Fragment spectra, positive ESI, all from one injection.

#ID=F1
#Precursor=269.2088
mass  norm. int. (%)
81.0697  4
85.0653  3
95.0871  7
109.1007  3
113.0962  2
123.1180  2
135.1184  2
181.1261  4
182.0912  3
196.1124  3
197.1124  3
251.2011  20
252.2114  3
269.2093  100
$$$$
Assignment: Tentative composition C14H30NaO3+. Another ion of the same compound would help confirm this. RT = 6.8 min

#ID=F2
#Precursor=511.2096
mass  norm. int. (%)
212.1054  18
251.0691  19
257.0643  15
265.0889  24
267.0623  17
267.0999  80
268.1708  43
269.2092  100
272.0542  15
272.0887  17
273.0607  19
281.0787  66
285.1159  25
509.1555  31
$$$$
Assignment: Composition C30H32NaO6+; not identified further. This scan alone may not settle the call. RT = 6.6 min

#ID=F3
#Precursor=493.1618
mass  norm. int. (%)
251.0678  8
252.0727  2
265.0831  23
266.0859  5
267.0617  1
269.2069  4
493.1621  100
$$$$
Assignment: Ion C29H26NaO6+, likely [M+Na]+ of C29H26O6; structure open. Likely class: Coumarins and derivatives. (p = 0.82). RT = 6.7 min.
Assigned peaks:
493.1621: C29H26NaO6+ (precursor)
265.0831: C15H14NaO3+
251.0678: C14H12NaO3+

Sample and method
Source: Citrus sinensis
Mass spectrometer: maXis 4G
Preparation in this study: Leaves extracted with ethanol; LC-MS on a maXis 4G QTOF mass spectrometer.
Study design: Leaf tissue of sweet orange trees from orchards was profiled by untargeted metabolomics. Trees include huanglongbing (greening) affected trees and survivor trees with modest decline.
Material: leaf
Extract: ethanol
Method: maXis 4G LC-MS
Project: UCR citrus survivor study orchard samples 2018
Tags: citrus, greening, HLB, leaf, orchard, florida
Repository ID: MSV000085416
